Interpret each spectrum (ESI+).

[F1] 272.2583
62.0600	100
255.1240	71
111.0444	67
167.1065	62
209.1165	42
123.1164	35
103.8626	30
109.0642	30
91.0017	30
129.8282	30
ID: Tentative composition C16H34NO2+. Some main peaks are unassigned, so the spectrum may be mixed. The spectrum may be mixed. tR 3.0 min. Collision energy 30.

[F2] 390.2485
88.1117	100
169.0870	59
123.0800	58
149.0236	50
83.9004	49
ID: Tentative composition C19H36NO7+. A better scan would help confirm this. The spectrum may be mixed. tR 3.0 min. Collision energy 30.
Peak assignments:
88.1117 C5H14N+
123.0800 C8H11O+
149.0236 C8H5O3+

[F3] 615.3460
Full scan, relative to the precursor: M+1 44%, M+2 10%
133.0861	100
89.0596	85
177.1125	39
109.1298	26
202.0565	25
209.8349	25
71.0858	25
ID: By mass alone: 133.0861 C6H13O3+, 89.0596 C4H9O2+, 71.0858 C5H11+. Often a marker: 133.0861 (polyethylene glycol unit), 89.0596 (polyethylene glycol unit); isomers are possible. tR 3.0 min. Collision energy 30.

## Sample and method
Source: Caenorhabditis elegans
Mass spectrometer: Thermo Orbitrap ID-X Tribrid
Run details: time: day 1 adult; medium: NGM plates with OP50, 51 mM NaCl; genotype: wild type; material: whole worms (day 1 adults); method: positive mode lipidomics, C18; sample source: C.Elegans tissue
Project: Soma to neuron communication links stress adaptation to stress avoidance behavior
